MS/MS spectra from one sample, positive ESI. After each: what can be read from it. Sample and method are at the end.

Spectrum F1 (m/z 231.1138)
strong (>30%): 158.0972 [C11H12N+ (loss of C2H3NO2)] 214.0872 [C13H12NO2+ (loss of NH3)] 231.1165
medium (5-30%): 86.0958 130.0664 143.0715 [C10H9N+•] 154.0684 157.0862 168.0859 188.0720
weak (<5%): 156.0802 [C11H10N+ (loss of C2H5NO2)] 159.1017 215.0865
-> Likely Tetrahydroharman-3-carboxylic acid, CC1NC(C(=O)O)Cc2c1[nH]c1ccccc21 (C13H14N2O2, [M+H]+). Class: Harmala alkaloids. A better scan would help confirm this. Confidence 0.79. Eluted at 98 s.
Chance of each structure for C13H14N2O2 [M+H]+: Tetrahydroharman-3-carboxylic acid, CC1NC(C(=O)O)Cc2c1[nH]c1ccccc21 (0.79); other (0.21)

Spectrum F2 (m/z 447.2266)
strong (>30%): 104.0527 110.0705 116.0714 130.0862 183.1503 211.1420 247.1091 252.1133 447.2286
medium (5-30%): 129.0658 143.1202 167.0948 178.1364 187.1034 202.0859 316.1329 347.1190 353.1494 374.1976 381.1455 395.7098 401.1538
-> Small ions: 116.0714 C5H10NO2+. Eluted at 98 s.

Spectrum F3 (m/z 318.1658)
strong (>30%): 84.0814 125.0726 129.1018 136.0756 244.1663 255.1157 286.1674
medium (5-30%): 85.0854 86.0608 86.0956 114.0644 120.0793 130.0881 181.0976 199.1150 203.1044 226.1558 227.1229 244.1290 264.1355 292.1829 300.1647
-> Tentative composition C13H24N3O6+. A better scan would help confirm this. Eluted at 99 s.

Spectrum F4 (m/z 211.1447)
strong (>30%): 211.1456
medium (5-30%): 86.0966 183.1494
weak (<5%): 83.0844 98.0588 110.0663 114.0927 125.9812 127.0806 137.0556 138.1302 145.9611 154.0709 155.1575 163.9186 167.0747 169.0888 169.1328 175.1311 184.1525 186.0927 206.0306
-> Mass differences fit CO to 183.1494, C2H2O to 169.1328. Small ions: 86.0966 C5H12N+, 83.0844 C6H11+. Often a marker: 86.0966 (leucine or isoleucine immonium); isomers are possible. Tentative formulas, best first: C11H19N2O2+, score 0.16. Eluted at 102 s.

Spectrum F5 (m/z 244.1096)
strong (>30%): 130.0636 [C9H8N+]
medium (5-30%): 84.0811 [C5H10N+] 86.0975 107.0495 [C7H7O+] 119.0651 120.0799 [C8H10N+] 129.1040 131.0029 131.0509 131.0723 [C9H9N+•] 132.0999 150.0569 151.0778 162.1029 [C9H12N3+ (loss of C4H2O2)] 181.0999 185.0831 192.9200 217.1406 230.1537 231.1711 234.1287
weak (<5%): 129.0636
-> C13H14N3O2+; most likely C13H13N3O2 as [M+H]+. No structure assigned. A better scan would help confirm this. Confidence 0.73. Eluted at 102 s.

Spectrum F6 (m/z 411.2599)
strong (>30%): 213.1252
medium (5-30%): 199.1450 [C10H19N2O2+] 214.1318 [C13H16N3+]
weak (<5%): 116.0717
-> Likely CC(C)C(N)C(=O)NC(C(=O)N1CCCC1C(=O)N1CCCC1C(=O)O)C(C)C or a close isomer (C20H34N4O5, [M+H]+). Class: Polypeptides. Confidence 0.74. Eluted at 103 s.
Chance of each structure for C20H34N4O5 [M+H]+: CC(C)C(N)C(=O)NC(C(=O)N1CCCC1C(=O)N1CCCC1C(=O)O)C(C)C (0.74); other (0.26)

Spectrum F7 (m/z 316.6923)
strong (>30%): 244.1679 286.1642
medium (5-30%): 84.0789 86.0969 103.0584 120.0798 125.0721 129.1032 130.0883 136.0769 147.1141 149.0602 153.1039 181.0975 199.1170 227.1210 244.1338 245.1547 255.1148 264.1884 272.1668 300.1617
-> Small ions: 86.0969 C5H12N+. Eluted at 107 s.

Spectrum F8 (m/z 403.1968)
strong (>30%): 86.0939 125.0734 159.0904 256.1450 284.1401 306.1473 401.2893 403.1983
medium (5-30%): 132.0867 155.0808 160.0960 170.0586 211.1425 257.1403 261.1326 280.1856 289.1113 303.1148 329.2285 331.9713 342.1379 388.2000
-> Tentative composition C20H27N4O5+. Eluted at 108 s.

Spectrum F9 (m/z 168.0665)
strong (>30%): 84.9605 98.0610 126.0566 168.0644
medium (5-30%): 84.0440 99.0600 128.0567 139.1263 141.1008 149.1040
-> Composition C8H10NO3+; not identified further. A better scan would help confirm this. Eluted at 108 s.

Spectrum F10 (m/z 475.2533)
strong (>30%): 249.1218 251.0834
medium (5-30%): 86.0949 [C5H12N+] 187.9917 227.1463 [C8H20N4NaO2+] 250.1252 267.1303 320.1340 365.6583 368.1909 368.6826
weak (<5%): 110.0782 176.1168 200.0271 [C4H7N3NaO5+] 216.0278 [C11H6NO4+] 229.1110 256.0194 268.1416 [C14H19N3NaO+] 377.2020 [C18H30N2NaO5+ (loss of C4H6N2O)] 472.2774
-> Composition C22H36N4NaO6+; not identified further. A better scan would help confirm this. Confidence 0.93. Eluted at 111 s.

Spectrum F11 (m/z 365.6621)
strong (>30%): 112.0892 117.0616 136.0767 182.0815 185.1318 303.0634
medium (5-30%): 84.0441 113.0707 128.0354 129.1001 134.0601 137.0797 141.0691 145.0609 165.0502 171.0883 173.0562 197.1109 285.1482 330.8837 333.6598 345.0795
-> Small ions: 141.0691 C11H9+, 113.0707 C5H9N2O+, 84.0441 C4H6NO+. Often a marker: 84.0441 (glutamate or glutamine fragment); isomers are possible. Eluted at 115 s.

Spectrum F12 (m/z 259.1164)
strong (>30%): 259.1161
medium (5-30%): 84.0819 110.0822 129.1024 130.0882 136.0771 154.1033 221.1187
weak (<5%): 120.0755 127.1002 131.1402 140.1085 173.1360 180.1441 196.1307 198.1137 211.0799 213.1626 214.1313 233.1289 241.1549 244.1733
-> Small ions: 129.1024 C6H13N2O+. Eluted at 116 s.

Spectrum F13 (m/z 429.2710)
strong (>30%): 203.1037 [C11H13N3O+•]
medium (5-30%): 86.0967 [C5H12N+] 199.1826 204.1061 211.1451 [C11H19N2O2+] 227.1795 [C17H23+]
weak (<5%): 367.1884
-> C20H37N4O6+; most likely C20H36N4O6 as [M+H]+. No structure assigned. Class: Polypeptides. Confidence 0.79. Eluted at 117 s.

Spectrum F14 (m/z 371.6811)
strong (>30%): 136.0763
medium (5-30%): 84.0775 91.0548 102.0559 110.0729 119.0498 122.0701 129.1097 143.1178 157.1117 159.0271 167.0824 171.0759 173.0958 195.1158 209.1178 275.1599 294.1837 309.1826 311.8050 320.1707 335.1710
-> Small ions: 136.0763 C8H10NO+, 102.0559 C4H8NO2+, 91.0548 C7H7+. Often a marker: 136.0763 (tyrosine immonium), 91.0548 (benzyl or tropylium); isomers are possible. Eluted at 120 s.

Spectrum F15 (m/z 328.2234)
strong (>30%): 86.0965 [C5H12N+] 116.0710 [C5H10NO2+] 185.1653 [C10H21N2O+] 213.1617
medium (5-30%): 84.0817 [C5H10N+] 110.0712 [C5H8N3+] 117.0734 120.0813 [C8H10N+] 129.1034 130.0525 136.0785 186.1682 187.1491 214.1628 299.0706 328.2246 [precursor]
weak (<5%): 84.0463 147.1144 183.1525 317.0825
-> C16H30N3O4+; most likely C16H29N3O4 as [M+H]+. No structure assigned. Class: Carboxylic acids and derivatives. A better scan would help confirm this. Confidence 0.93. Eluted at 121 s.
Chance of each structure for C16H29N3O4 [M+H]+: Val-Leu-Pro, CC(C)CC(NC(=O)C(N)C(C)C)C(=O)N1CCCC1C(=O)O (0.23); Val-Ile-Pro, CCC(C)C(NC(=O)C(N)C(C)C)C(=O)N1CCCC1C(=O)O (0.09); other (0.68)

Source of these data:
Source given for the study: Homo sapiens
Instrument: maXis
Study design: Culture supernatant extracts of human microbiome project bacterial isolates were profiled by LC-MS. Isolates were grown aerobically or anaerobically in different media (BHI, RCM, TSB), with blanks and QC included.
Sample metadata: extract: SPE, 100% methanol elution; strain: Acidaminococcus sp. D21; medium: reinforced clostridial medium; method: C18 reverse phase, positive ESI, maXis Impact HD; setting: anaerobic; material: culture supernatant
Dataset: HMP cultures full set
